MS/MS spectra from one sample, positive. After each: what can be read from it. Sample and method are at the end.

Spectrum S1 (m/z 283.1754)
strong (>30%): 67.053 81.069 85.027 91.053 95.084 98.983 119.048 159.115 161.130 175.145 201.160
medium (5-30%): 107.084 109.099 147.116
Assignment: By mass alone: 147.116 C11H15+, 91.053 C7H7+, 81.069 C6H9+, 67.053 C5H7+. Commonly read as 91.053 (benzyl or tropylium), though other structures fit. Elutes at 577 s.

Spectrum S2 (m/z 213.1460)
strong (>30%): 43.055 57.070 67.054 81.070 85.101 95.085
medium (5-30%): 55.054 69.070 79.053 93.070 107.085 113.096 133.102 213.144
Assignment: By mass alone: 107.085 C8H11+, 85.101 C6H13+, 79.053 C6H7+, 57.070 C4H9+, 43.055 C3H7+. Elutes at 537 s.

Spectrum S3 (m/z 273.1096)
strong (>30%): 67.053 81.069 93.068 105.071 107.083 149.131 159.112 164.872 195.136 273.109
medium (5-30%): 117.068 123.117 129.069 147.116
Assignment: Tentative composition C14H18NaO4+. Elutes at 540 s.

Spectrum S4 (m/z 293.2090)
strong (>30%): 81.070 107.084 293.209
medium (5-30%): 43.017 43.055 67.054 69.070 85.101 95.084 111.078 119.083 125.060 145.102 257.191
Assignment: By mass alone: 85.101 C6H13+, 81.070 C6H9+, 69.070 C5H9+, 67.054 C5H7+, 43.055 C3H7+, 43.017 C2H3O+. Elutes at 633 s.

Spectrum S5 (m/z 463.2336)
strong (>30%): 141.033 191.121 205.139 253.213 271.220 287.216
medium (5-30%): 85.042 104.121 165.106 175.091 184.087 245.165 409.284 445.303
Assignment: Ion formula C25H35O8+; adduct and structure open. A better scan would help confirm this. Some main peaks are unassigned, so the spectrum may be mixed. Elutes at 642 s.

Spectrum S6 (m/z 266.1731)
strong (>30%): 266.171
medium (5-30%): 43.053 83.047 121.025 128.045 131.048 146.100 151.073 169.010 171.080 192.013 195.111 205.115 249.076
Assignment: By mass alone: 43.053 C3H7+. Elutes at 550 s.

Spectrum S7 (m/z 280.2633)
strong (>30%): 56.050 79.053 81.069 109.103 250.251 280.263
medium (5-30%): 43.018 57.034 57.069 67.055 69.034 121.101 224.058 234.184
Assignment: Ion formula C18H34NO+; adduct and structure open. Elutes at 622 s.

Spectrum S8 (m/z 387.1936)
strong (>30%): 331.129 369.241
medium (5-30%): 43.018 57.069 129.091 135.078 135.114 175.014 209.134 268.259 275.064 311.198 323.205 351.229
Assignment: Losses from the precursor: C4H8 to 331.129. By mass alone: 129.091 C7H13O2+, 57.069 C4H9+, 43.018 C2H3O+. Elutes at 619 s.

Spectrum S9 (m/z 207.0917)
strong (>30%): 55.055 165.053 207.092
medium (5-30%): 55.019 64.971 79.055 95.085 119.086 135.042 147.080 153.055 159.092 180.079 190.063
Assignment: Tentative composition C14H11N2+. The call may need more than this one scan. Elutes at 584 s.

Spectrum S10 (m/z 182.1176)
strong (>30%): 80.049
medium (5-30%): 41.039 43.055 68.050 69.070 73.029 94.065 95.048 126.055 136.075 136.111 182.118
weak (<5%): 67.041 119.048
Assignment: Tentatively 4-methyl-2-(1h-pyrrol-1-yl)pentanoic acid, CC(C)CC(C(=O)O)n1cccc1 (C10H15NO2, [M+H]+). Elutes at 534 s.
Peaks:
- 41.039: C3H5+
- 43.055: C3H7+
- 68.050: C4H6N+
- 69.070: C5H9+
- 80.049: C5H6N+
- 94.065: C6H8N+ loss of C4H8O2
- 95.048: C6H7O+ loss of C4H9NO
- 126.055: C6H8NO2+ loss of C4H8
- 136.075: C8H10NO+ loss of C2H6O
- 136.111: C9H14N+ loss of CH2O2
- 182.118: C10H16NO2+ (precursor)
Candidates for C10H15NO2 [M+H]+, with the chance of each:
- 4-methyl-2-(1h-pyrrol-1-yl)pentanoic acid, CC(C)CC(C(=O)O)n1cccc1 0.68
- 3-methyl-2-(pyrrol-1-ylmethyl)butanoic acid, CC(C)C(Cn1cccc1)C(=O)O 0.03
- something else 0.29

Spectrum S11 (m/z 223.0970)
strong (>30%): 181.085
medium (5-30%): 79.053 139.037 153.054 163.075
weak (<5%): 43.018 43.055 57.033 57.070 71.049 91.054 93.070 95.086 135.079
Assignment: Ion formula C12H15O4+; adduct and structure open. Likely class: Fatty Acyls. Elutes at 554 s.
Peaks:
- 57.070: C4H9+
- 79.053: C6H7+
- 153.054: C8H9O3+ loss of C4H6O
- 163.075: C10H11O2+ loss of C2H4O2
- 181.085: C10H13O3+ loss of C2H2O
Candidates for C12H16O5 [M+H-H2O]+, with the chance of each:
- CMPF, CCCc1oc(CCC(=O)O)c(C(=O)O)c1C 0.30
- something else 0.70

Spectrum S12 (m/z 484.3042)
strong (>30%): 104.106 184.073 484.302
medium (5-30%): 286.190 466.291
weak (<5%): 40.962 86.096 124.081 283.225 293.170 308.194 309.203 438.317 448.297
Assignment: Tentatively the lipid LPC 14:0;O (C22H46NO8P, [M+H]+). Elutes at 579 s.
Peaks:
- 86.096: C5H12N+
- 104.106: C5H14NO+
- 184.073: C5H15NO4P+
- 283.225: C17H31O3+
- 466.291: C22H45NO7P+ loss of H2O
- 484.302: C22H47NO8P+ (precursor)

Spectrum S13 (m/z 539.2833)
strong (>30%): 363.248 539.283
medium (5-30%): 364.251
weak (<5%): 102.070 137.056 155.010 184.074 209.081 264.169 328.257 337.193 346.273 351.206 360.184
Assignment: Tentative composition C26H44NaO10+. Elutes at 579 s.
Peaks:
- 363.248: C20H36NaO4+
- 539.283: C26H44NaO10+ (precursor)

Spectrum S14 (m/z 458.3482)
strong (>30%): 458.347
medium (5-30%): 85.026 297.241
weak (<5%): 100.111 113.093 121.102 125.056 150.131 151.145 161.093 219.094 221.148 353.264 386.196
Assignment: Tentative composition C25H48NO6+. A better scan would help confirm this. Elutes at 617 s.

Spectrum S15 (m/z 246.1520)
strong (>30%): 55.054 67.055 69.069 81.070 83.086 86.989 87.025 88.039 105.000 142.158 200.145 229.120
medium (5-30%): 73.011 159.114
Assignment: Tentatively 2-octyl-1,3-thiazolidine-4-carboxylic acid, CCCCCCCCC1NC(C(=O)O)CS1 (C12H23NO2S, [M+H]+). Elutes at 582 s.
Peaks:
- 55.054: C4H7+
- 69.069: C5H9+
- 73.011: C3H5S+
- 81.070: C6H9+
- 83.086: C6H11+
- 86.989: C3H3OS+
- 87.025: C4H7S+
- 88.039: C3H6NO2+
- 105.000: C3H5O2S+
Candidates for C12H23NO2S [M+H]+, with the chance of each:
- 2-octyl-1,3-thiazolidine-4-carboxylic acid, CCCCCCCCC1NC(C(=O)O)CS1 0.66
- something else 0.34

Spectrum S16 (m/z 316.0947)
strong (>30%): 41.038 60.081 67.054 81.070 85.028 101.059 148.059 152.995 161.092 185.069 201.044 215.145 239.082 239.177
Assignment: Tentative composition C18H15NNaO3+. Another ion of the same compound would help confirm this. Elutes at 604 s.

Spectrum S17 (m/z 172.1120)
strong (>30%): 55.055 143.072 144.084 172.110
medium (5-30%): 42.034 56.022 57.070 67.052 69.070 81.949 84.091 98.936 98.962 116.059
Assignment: By mass alone: 55.055 C4H7+, 42.034 C2H4N+. Elutes at 610 s.

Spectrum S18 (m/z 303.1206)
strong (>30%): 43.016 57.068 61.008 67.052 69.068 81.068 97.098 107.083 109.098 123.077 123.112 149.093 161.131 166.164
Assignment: Tentative composition C15H20NaO5+. Elutes at 590 s.

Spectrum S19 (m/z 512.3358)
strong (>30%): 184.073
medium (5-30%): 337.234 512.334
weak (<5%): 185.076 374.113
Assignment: Tentatively the lipid LPC 16:0;O (C24H50NO8P, [M+H]+). Elutes at 617 s.
Peaks:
- 184.073: C5H15NO4P+
- 512.334: C24H51NO8P+ (precursor)

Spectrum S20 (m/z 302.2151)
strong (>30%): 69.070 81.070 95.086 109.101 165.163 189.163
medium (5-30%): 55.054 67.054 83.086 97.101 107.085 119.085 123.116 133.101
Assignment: Tentative composition C16H32NO2S+. Elutes at 599 s.
Peaks:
- 55.054: C4H7+
- 67.054: C5H7+
- 69.070: C5H9+
- 81.070: C6H9+
- 83.086: C6H11+
- 95.086: C7H11+
- 97.101: C7H13+
- 107.085: C8H11+
- 109.101: C8H13+
- 119.085: C9H11+
- 123.116: C9H15+
- 133.101: C10H13+
- 165.163: C12H21+
- 189.163: C14H21+

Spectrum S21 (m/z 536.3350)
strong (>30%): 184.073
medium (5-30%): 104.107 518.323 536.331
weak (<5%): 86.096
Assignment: Likely formula C26H50NO8P ([M+H]+, ion C26H51NO8P+). Likely class: Glycerophospholipids. Elutes at 627 s.
Peaks:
- 104.107: C5H14NO+
- 184.073: C5H15NO4P+
- 518.323: C26H49NO7P+ loss of H2O
- 536.331: C26H51NO8P+ (precursor)

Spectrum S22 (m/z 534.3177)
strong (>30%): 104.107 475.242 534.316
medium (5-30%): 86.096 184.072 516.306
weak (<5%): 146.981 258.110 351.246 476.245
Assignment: Tentatively the lipid LPC 16:0;O (C24H50NO8P, [M+Na]+). Elutes at 627 s.
Peaks:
- 86.096: C5H12N+
- 104.107: C5H14NO+
- 146.981: C2H5NaO4P+
- 475.242: C21H41NaO8P+ loss of C3H9N
- 516.306: C24H48NNaO7P+ loss of H2O
- 534.316: C24H50NNaO8P+ (precursor)

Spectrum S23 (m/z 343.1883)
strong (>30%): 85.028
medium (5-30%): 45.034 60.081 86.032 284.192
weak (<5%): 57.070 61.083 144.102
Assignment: By mass alone: 85.028 C4H5O2+, 60.081 C3H10N+, 45.034 C2H5O+. Commonly read as 85.028 (the acylcarnitine marker), though other structures fit. Elutes at 571 s.

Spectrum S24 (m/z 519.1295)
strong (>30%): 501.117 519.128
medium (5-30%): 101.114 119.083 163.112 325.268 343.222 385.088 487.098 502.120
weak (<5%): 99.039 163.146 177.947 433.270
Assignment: Losses from the precursor: H2O to 501.117. By mass alone: 163.112 C11H15O+. Ranked ion formulas (unconfirmed): C26H24NaO10+, score 0.23. Elutes at 575 s.

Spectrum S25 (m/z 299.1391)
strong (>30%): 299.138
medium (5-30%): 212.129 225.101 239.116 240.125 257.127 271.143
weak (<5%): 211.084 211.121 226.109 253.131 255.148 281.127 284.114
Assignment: Tentative composition C17H19N2O3+. A better scan would help confirm this. Elutes at 570 s.
Peaks:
- 212.129: C14H16N2+•
- 225.101: C14H13N2O+ loss of C3H6O2
- 226.109: C14H14N2O+•
- 239.116: C15H15N2O+ loss of C2H4O2
- 240.125: C15H16N2O+•
- 255.148: C16H19N2O+ loss of CO2
- 257.127: C15H17N2O2+ loss of C2H2O
- 271.143: C16H19N2O2+ loss of CO
- 281.127: C17H17N2O2+ loss of H2O
- 284.114: C16H16N2O3+•
- 299.138: C17H19N2O3+ (precursor)

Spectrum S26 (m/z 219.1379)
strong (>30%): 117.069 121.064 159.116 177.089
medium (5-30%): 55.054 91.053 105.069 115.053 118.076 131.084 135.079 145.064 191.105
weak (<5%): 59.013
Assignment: Ion formula C14H19O2+; adduct and structure open. Elutes at 543 s.
Peaks:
- 55.054: C4H7+
- 59.013: C2H3O2+
- 91.053: C7H7+
- 105.069: C8H9+
- 117.069: C9H9+
- 121.064: C8H9O+ loss of C6H10O
- 131.084: C10H11+ loss of C4H8O2
- 145.064: C10H9O+ loss of C4H10O

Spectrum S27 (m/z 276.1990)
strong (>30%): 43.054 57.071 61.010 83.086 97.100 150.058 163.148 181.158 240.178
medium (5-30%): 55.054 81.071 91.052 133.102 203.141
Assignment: Losses from the precursor: 2 H2O to 240.178. By mass alone: 83.086 C6H11+, 55.054 C4H7+, 43.054 C3H7+. Ranked ion formulas (unconfirmed): C14H30NO2S+, score 0.30. Elutes at 573 s.

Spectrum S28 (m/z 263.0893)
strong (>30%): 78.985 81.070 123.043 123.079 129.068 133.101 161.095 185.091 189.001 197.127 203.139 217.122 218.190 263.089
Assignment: Tentative composition C12H16NaO5+. Elutes at 553 s.

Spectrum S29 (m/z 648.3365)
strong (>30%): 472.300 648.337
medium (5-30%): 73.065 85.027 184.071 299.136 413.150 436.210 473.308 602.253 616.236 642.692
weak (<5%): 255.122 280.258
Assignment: Likely formula C32H51NO11 ([M+Na]+, ion C32H51NNaO11+). Likely class: Steroids and steroid derivatives. Another ion of the same compound would help confirm this. Elutes at 620 s.
Peaks:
- 73.065: C4H9O+
- 255.122: C13H19O5+
- 299.136: C14H21NO6+•
- 648.337: C32H51NNaO11+ (precursor)

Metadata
Organism: Homo sapiens
MS platform: 6545 Q-TOF LC/MS
Study design: The study tests how chromatographic conditions affect compound identification in untargeted metabolomics of human samples. HILIC and reversed-phase LC were compared while varying injection volume, sample dilution, gradient length and iterative acquisition.
Study: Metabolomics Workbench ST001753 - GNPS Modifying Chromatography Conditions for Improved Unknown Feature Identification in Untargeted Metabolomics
